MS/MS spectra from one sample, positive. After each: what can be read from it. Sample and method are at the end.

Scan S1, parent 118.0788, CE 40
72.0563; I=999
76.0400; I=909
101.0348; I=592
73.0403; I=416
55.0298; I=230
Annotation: Formula: undetermined. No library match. The spectrum may be mixed. Eluted at 11.8 min.

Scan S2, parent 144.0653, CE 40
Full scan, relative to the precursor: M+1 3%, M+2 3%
98.0605; I=999 = C5H8NO+ loss of CH2O2
70.0658; I=599 = C4H8N+ loss of C2H2O3
121.1535; I=212
141.9003; I=190
Annotation: The ion is C6H10NO3+. Class: Carboxylic acids and derivatives. Eluted at 8.2 min.
Ranked candidates for C6H11NO4 [M+H-H2O]+: Aminoadipate, NC(CCCC(=O)O)C(=O)O: 0.30 | other: 0.70

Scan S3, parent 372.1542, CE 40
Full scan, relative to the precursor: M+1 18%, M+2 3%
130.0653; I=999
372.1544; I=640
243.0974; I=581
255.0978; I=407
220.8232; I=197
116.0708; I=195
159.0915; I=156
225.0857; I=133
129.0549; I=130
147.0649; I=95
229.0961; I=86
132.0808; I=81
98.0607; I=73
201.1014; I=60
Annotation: Formula: undetermined. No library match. Eluted at 3.4 min.

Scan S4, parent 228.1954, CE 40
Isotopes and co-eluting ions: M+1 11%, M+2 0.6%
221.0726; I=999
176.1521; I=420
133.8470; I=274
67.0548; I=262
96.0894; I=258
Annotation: The ion is C13H26NO2+. Much of the strong signal is not assigned to this ion. Eluted at 3.0 min.

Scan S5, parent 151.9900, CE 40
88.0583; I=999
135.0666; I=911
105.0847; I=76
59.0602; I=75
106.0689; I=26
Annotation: Formula: undetermined. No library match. The spectrum may be mixed. Eluted at 11.2 min.

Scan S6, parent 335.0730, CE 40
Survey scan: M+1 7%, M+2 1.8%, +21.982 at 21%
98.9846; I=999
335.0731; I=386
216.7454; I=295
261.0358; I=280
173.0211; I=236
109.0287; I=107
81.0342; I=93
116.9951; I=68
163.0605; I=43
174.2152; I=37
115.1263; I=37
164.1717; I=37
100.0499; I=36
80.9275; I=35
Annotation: Mass differences fit C6H10O5 to 173.0211. Tentative formulas, best first: C11H20KO9+ 0.33. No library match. Eluted at 12.6 min.

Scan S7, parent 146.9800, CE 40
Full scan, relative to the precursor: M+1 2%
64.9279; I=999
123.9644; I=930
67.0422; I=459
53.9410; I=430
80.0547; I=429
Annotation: Reads as inorganic or metal-containing ion. Eluted at 25.1 min.

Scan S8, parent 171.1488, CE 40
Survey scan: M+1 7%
171.1494; I=999 = C9H19N2O+ precursor
58.0659; I=567 = C3H8N+
89.0714; I=274 = C3H9N2O+ loss of C6H10
72.0452; I=192 = C3H6NO+ loss of C6H13N
55.0551; I=160 = C4H7+
Annotation: Ion C9H19N2O+, likely [M+H]+ of C9H18N2O; structure open. Eluted at 6.0 min.

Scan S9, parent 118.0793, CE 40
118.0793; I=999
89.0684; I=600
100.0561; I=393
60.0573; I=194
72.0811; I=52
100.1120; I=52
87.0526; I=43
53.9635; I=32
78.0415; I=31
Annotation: Formula: undetermined. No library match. Eluted at 10.9 min.

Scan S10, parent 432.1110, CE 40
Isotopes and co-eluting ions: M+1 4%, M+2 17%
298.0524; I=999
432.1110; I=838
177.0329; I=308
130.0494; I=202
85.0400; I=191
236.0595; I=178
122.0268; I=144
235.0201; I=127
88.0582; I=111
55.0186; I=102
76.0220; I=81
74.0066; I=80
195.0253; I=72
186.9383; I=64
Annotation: Formula: undetermined. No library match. Eluted at 13.4 min.

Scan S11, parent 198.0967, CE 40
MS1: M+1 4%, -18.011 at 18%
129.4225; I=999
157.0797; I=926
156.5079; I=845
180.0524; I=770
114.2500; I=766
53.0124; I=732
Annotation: Best ion formula, uncertain: C6H16NO6+. Much of the strong signal is not assigned to this ion. Eluted at 10.8 min.

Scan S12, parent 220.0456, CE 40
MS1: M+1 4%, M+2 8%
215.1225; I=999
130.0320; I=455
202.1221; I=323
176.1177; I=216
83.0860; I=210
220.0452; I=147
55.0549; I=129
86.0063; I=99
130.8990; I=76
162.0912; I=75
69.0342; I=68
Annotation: Formula: undetermined. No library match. Eluted at 3.1 min.

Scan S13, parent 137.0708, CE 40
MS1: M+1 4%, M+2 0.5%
137.0709; I=999 = C7H9N2O+ precursor
90.0951; I=259
94.0657; I=239 = C6H8N+ loss of HNCO
110.0604; I=74 = C6H8NO+ loss of HCN
92.0505; I=33 = C6H6N+ loss of CH3NO
56.9952; I=30
106.1293; I=27
Annotation: The ion is C7H9N2O+. Eluted at 18.6 min.

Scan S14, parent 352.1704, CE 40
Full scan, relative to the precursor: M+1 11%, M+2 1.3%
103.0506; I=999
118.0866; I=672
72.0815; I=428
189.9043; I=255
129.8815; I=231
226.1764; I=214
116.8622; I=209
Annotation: Tentative formulas, best first: C13H26N3O8+ 0.31. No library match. Eluted at 8.7 min.

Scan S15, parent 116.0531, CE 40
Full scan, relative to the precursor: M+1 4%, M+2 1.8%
59.9910; I=999 = CH2NS+ loss of C4H8
88.0222; I=909 = C3H6NS+ loss of C2H4
54.9931; I=155
88.0274; I=136
Annotation: Best ion formula, uncertain: C5H10NS+. Eluted at 3.0 min.
Ranked candidates for C5H9NS [M+H]+: 2-isothiocyanatobutane, CCC(C)N=C=S: 0.30 | Butyl isothiocyanate, CCCCN=C=S: 0.05 | other: 0.65

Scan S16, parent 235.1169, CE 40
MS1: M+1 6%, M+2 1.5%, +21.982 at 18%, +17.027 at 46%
69.0341; I=999 = C4H5O+
87.0446; I=252 = C4H7O2+
65.0195; I=209
67.0341; I=199
80.9267; I=197
85.0295; I=192 = C4H5O2+
176.1113; I=186
Annotation: Best ion formula, uncertain: C10H19O6+. Eluted at 3.8 min.

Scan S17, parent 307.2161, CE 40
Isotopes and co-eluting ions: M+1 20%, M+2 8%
134.0966; I=999 = C9H12N+
67.0550; I=286 = C5H7+
72.0451; I=218
81.0702; I=204 = C6H9+
157.0831; I=198
84.1124; I=195
252.9882; I=181
168.1961; I=171
Annotation: Best ion formula, uncertain: C21H27N2+. Eluted at 2.9 min.

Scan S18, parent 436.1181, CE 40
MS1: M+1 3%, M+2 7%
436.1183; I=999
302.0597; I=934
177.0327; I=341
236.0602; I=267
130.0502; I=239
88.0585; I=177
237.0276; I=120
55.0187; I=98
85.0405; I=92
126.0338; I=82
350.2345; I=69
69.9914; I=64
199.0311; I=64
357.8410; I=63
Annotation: Formula: undetermined. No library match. Eluted at 13.4 min.

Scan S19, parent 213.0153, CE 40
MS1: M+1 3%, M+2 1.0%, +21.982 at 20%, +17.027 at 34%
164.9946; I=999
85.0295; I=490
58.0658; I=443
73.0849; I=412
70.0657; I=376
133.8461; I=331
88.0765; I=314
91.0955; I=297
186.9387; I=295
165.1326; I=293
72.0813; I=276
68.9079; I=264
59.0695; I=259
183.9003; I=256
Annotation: Formula: undetermined. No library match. Eluted at 9.9 min.

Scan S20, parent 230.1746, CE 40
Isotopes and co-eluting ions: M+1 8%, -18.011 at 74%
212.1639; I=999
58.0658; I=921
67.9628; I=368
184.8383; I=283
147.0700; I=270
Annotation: The ion is C12H24NO3+. Eluted at 3.3 min.

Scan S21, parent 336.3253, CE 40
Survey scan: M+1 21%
336.3261; I=999 = C22H42NO+ precursor
217.0260; I=478
319.2995; I=434
81.0706; I=272 = C6H9+
95.0861; I=248 = C7H11+
67.0549; I=248 = C5H7+
69.0705; I=236 = C5H9+
55.0549; I=226 = C4H7+
301.2873; I=181
83.0861; I=169 = C6H11+
97.1017; I=131 = C7H13+
109.1014; I=106 = C8H13+
186.9377; I=93
123.1170; I=92 = C9H15+
Annotation: The ion is C22H42NO+. Eluted at 2.8 min.

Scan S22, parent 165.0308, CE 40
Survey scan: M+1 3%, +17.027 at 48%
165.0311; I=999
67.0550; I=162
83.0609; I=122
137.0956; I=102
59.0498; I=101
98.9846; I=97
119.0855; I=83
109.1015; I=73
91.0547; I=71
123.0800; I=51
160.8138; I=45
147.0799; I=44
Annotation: Best ion formula, uncertain: C5H10O4P+. Eluted at 3.4 min.

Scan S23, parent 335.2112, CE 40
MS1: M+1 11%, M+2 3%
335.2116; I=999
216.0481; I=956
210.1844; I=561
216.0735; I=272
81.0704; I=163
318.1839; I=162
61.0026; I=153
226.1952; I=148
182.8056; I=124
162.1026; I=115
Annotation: Formula: undetermined. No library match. Eluted at 3.0 min.

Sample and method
Mass spectrometer: Thermo Q Exactive Orbitrap
Material: DMEM with 10% fetal bovine serum
Run type: medium control
Sample metadata: chromatography: HILIC; SeQuant ZIC-pHILIC 5um polymer, 150x2.1mm; group: +DON
Data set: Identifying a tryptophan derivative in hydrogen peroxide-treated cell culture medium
